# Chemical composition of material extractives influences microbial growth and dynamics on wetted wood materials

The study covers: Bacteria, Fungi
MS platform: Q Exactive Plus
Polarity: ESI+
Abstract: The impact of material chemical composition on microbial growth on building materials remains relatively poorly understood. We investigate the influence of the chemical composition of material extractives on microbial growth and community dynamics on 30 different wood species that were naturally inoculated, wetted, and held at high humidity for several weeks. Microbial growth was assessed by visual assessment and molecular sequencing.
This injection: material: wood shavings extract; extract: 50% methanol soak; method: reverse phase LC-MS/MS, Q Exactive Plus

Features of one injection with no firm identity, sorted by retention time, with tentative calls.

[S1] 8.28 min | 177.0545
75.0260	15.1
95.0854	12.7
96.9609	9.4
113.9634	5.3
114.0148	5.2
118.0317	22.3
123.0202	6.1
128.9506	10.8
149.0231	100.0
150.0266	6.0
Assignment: Likely Monoethyl phthalate, CCOC(=O)c1ccccc1C(=O)O or a close isomer (C10H10O4, [M+H-H2O]+). Confidence 0.74.
Assigned peaks: 149.0231: C8H5O3+
Chance of each structure for C10H10O4 [M+H-H2O]+: Monoethyl phthalate, CCOC(=O)c1ccccc1C(=O)O (0.49); other (0.51)

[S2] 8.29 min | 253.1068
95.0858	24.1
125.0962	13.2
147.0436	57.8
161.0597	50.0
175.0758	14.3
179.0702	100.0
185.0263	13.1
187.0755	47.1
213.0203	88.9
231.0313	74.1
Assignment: Likely formula C13H16O5 ([M+H]+, ion C13H17O5+). Confidence 0.78.
Assigned peaks: 95.0858: C7H11+; 125.0962: C8H13O+; 147.0436: C9H7O2+; 161.0597: C10H9O2+; 175.0758: C11H11O2+; 179.0702: C10H11O3+; 187.0755: C12H11O2+
Chance of each structure for C13H16O5 [M+H]+: COc1cc(C=CC=O)ccc1OC(CO)CO (0.15); other (0.85)

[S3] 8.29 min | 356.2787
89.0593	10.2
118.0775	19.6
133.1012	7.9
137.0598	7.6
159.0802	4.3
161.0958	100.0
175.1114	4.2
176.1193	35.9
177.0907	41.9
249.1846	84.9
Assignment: [M+NH4]+ of C20H34O4; best candidate, uncertain: 1,4-bis(2-tert-butylperoxypropan-2-yl)benzene, CC(C)(C)OOC(C)(C)c1ccc(C(C)(C)OOC(C)(C)C)cc1. Confidence 0.56.
Assigned peaks: 118.0775: C9H10+•; 133.1012: C10H13+; 137.0598: C8H9O2+; 159.0802: C11H11O+; 161.0958: C11H13O+; 175.1114: C12H15O+; 176.1193: C12H16O+•; 177.0907: C11H13O2+
Chance of each structure for C20H34O4 [M+NH4]+: 1,4-bis(2-tert-butylperoxypropan-2-yl)benzene, CC(C)(C)OOC(C)(C)c1ccc(C(C)(C)OOC(C)(C)C)cc1 (0.56); other (0.44)

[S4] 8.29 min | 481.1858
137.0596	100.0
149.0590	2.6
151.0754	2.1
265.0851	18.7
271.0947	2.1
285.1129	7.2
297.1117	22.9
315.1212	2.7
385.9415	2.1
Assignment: Ion formula probably C27H29O8+. Confidence 0.86.
Assigned peaks: 137.0596: C8H9O2+; 265.0851: C17H13O3+; 285.1129: C17H17O4+; 297.1117: C18H17O4+

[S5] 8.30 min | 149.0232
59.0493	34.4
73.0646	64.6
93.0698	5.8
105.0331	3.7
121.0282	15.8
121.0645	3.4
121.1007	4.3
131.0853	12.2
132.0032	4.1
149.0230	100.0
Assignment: Ion formula probably C8H5O3+. This scan alone may not settle the call.

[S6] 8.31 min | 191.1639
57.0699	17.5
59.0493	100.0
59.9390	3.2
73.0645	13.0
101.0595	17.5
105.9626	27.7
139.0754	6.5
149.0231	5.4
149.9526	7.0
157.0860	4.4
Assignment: Likely formula C10H22O3 ([M+H]+, ion C10H23O3+). Likely class: Organooxygen compounds. Confidence 0.90.
Assigned peaks: 57.0699: C4H9+; 59.0493: C3H7O+; 73.0645: C4H9O+; 101.0595: C5H9O2+
Chance of each structure for C10H22O3 [M+H]+: 1-(1-butoxypropan-2-yloxy)propan-2-ol, CCCCOCC(C)OCC(C)O (0.20); 2-(2-butoxypropoxy)propan-1-ol, CCCCOC(C)COC(C)CO (0.04); other (0.76)

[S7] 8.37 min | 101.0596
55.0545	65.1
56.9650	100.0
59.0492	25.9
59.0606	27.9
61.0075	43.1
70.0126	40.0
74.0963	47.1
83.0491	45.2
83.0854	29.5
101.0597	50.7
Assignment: The ion is C5H9O2+. Possibly formed in the source. Some main peaks are unassigned, so the spectrum may be mixed.

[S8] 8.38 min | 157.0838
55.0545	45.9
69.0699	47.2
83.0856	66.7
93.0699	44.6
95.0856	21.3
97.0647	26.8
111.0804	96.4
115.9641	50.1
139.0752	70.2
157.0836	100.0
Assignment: Ion formula probably C6H14NaO3+. This spectrum alone may not be enough to confirm it.

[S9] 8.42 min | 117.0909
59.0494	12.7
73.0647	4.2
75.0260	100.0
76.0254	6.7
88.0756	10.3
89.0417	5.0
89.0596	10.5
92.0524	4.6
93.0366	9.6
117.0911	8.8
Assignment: The ion is C6H13O2+. This scan alone may not settle the call. Some main peaks are unassigned, so the spectrum may be mixed.

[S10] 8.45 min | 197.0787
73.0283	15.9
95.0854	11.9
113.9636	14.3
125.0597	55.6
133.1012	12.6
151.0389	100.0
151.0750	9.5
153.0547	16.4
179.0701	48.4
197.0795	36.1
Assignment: Ion formula probably C8H14NaO4+. This ion alone may not settle the call.

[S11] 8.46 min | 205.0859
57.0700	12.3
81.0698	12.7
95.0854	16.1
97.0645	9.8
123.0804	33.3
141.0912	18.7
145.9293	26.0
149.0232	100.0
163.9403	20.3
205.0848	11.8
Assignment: Ion formula probably C12H13O3+. Confidence 0.87.
Assigned peaks: 57.0700: C4H9+; 81.0698: C6H9+; 97.0645: C6H9O+; 123.0804: C8H11O+; 149.0232: C8H5O3+; 205.0848: C12H13O3+ (precursor)
Chance of each structure for C12H14O4 [M+H-H2O]+: Monobutyl phthalate, CCCCOC(=O)c1ccccc1C(=O)O (0.10); Diethyl phthalate, CCOC(=O)c1ccccc1C(=O)OCC (0.05); other (0.85)

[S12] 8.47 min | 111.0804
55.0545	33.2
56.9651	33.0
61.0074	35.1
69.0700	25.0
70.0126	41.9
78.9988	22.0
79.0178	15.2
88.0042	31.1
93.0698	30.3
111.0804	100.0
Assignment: Likely formula C7H10O ([M+H]+, ion C7H11O+).

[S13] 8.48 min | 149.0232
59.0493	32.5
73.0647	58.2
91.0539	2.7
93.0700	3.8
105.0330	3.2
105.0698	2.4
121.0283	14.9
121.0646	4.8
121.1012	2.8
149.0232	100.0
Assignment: Ion formula probably C8H5O3+. This scan alone may not settle the call.

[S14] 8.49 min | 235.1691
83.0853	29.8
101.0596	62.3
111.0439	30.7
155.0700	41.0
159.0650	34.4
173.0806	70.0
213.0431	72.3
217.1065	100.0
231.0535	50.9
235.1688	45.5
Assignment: Ion formula probably C15H23O2+. Some main peaks are unassigned, so the spectrum may be mixed.

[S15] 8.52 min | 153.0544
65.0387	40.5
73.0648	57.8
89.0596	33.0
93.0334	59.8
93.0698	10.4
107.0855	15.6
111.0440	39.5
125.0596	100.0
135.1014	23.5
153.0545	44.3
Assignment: [M+H]+ of C8H8O3; a weak lead is Vanillin, COc1cc(C=O)ccc1O or something close to it. Confidence 0.54.
Assigned peaks: 65.0387: C5H5+; 93.0334: C6H5O+; 111.0440: C6H7O2+; 125.0596: C7H9O2+; 153.0545: C8H9O3+ (precursor)
Chance of each structure for C8H8O3 [M+H]+: Vanillin, COc1cc(C=O)ccc1O (0.11); 5-methoxy-6-oxocyclohexa-1,3-diene-1-carbaldehyde, COC1C=CC=C(C=O)C1=O (0.07); other (0.82)

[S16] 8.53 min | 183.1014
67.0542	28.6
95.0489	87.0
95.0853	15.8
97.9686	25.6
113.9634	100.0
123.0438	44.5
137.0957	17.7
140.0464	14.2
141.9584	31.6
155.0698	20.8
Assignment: Likely formula C10H14O3 ([M+H]+, ion C10H15O3+). Confidence 0.77.
Assigned peaks: 67.0542: C5H7+; 95.0489: C6H7O+; 95.0853: C7H11+; 123.0438: C7H7O2+; 137.0957: C9H13O+; 140.0464: C7H8O3+•; 155.0698: C8H11O3+

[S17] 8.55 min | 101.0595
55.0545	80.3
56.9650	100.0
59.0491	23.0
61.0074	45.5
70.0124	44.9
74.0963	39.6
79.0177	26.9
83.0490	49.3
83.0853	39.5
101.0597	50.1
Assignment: Likely formula C5H8O2 ([M+H]+, ion C5H9O2+). Some main peaks are unassigned, so the spectrum may be mixed.

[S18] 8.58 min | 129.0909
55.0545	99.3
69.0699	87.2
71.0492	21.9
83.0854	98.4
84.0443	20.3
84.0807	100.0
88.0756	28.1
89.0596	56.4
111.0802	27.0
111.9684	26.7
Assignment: Precursor loses H2O to 111.0802, CH2O2 to 83.0854, C2H4O2 to 69.0699. Small ions: 111.0802 C7H11O+, 89.0596 C4H9O2+, 88.0756 C4H10NO+, 84.0807 C5H10N+, 84.0443 C4H6NO+, 83.0854 C6H11+, 71.0492 C4H7O+, 69.0699 C5H9+, 55.0545 C4H7+.

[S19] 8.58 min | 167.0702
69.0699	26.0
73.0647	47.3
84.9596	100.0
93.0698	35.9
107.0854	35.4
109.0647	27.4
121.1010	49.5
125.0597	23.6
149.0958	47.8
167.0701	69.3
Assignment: Likely formula C9H10O3 ([M+H]+, ion C9H11O3+).

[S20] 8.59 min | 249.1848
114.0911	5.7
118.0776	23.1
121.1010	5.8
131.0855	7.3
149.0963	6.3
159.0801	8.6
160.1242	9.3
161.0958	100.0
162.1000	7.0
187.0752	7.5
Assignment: Likely formula C16H24O2 ([M+H]+, ion C16H25O2+). Confidence 0.73.
Assigned peaks: 118.0776: C9H10+•; 121.1010: C9H13+; 131.0855: C10H11+; 149.0963: C10H13O+; 161.0958: C11H13O+

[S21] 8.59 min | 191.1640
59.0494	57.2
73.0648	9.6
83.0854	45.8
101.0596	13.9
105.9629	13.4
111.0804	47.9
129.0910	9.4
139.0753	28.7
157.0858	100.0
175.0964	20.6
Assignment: Likely formula C10H22O3 ([M+H]+, ion C10H23O3+). Confidence 0.75.
Assigned peaks: 59.0494: C3H7O+; 73.0648: C4H9O+; 83.0854: C6H11+; 101.0596: C5H9O2+; 111.0804: C7H11O+; 129.0910: C7H13O2+

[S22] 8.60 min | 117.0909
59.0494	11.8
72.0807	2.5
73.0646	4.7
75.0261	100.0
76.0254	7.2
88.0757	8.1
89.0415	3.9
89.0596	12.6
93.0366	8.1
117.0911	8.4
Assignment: The ion is C6H13O2+. This ion alone may not settle the call. Some main peaks are unassigned, so the spectrum may be mixed.

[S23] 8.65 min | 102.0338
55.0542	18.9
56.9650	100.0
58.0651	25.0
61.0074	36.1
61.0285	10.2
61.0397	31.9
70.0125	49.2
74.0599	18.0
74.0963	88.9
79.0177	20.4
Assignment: Unassigned.

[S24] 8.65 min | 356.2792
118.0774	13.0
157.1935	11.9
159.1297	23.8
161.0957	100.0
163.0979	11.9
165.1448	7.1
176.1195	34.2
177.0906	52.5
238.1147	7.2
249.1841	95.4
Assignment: Ion formula probably C20H38NO4+. Confidence 0.58.
Assigned peaks: 118.0774: C9H10+•; 161.0957: C11H13O+; 176.1195: C12H16O+•; 177.0906: C11H13O2+
Chance of each structure for C20H34O4 [M+NH4]+: 1,4-bis(2-tert-butylperoxypropan-2-yl)benzene, CC(C)(C)OOC(C)(C)c1ccc(C(C)(C)OOC(C)(C)C)cc1 (0.26); other (0.74)

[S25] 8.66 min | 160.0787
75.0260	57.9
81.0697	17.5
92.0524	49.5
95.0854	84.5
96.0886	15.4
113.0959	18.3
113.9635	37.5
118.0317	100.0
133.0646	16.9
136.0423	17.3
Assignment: Tentative formulas, best first: C7H14NOS+ (score 0.74, explains 63%). Assuming C7H14NOS+: fragments: 118.0317 C4H8NOS+, 113.0959 C7H13O+, 95.0854 C7H11+, 92.0524 C3H10NS+, 81.0697 C6H9+, 75.0260 C3H7S+. Precursor loses C3H6 to 118.0317.

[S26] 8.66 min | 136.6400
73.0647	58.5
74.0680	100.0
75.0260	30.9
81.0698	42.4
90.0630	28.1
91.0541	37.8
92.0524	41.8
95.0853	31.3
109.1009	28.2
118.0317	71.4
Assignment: Not annotated.

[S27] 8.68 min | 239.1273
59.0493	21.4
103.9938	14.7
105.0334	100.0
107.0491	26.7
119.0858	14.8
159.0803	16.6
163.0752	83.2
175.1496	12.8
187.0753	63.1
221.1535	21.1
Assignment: Likely formula C13H18O4 ([M+H]+, ion C13H19O4+). Confidence 0.80.
Assigned peaks: 59.0493: C3H7O+; 105.0334: C7H5O+; 107.0491: C7H7O+; 119.0858: C9H11+; 159.0803: C11H11O+; 163.0752: C10H11O2+; 187.0753: C12H11O2+

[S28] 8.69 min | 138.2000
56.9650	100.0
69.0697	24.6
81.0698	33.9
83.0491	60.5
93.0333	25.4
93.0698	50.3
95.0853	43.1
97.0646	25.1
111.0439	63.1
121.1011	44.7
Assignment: No confident match or formula.

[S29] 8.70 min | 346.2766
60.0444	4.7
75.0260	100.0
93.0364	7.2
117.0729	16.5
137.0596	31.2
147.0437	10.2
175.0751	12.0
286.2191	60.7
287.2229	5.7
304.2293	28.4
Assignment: Tentative formulas, best first: C19H40NO2S+ (score 0.18, explains 83%). Precursor loses C3H6 to 304.2293.

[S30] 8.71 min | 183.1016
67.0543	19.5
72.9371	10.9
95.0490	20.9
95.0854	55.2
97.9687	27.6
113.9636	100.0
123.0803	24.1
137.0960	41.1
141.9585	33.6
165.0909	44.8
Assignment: Likely formula C10H14O3 ([M+H]+, ion C10H15O3+). Confidence 0.92.
Assigned peaks: 67.0543: C5H7+; 95.0490: C6H7O+; 95.0854: C7H11+; 123.0803: C8H11O+; 137.0960: C9H13O+; 165.0909: C10H13O2+

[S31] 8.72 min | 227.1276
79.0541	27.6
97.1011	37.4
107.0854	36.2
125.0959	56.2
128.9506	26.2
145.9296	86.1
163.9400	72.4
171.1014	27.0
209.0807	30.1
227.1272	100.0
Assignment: The ion is C12H19O4+. This scan alone may not settle the call. Confidence 0.98.
Assigned peaks: 79.0541: C6H7+; 97.1011: C7H13+; 107.0854: C8H11+; 125.0959: C8H13O+; 171.1014: C9H15O3+; 227.1272: C12H19O4+ (precursor)

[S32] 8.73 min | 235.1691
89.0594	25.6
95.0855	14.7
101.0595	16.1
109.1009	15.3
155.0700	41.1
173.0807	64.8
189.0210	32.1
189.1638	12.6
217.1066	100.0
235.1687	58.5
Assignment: Likely formula C15H22O2 ([M+H]+, ion C15H23O2+). Some main peaks are unassigned, so the spectrum may be mixed.

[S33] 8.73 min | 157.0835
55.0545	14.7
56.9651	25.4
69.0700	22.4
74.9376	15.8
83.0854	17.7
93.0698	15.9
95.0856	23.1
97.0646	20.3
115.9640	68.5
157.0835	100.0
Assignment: Ion formula probably C6H14NaO3+. This scan alone may not settle the call.

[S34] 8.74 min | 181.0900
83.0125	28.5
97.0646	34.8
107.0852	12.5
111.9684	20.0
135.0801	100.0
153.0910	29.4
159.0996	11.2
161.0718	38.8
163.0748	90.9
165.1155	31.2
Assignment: Small ions: 107.0852 C8H11+.
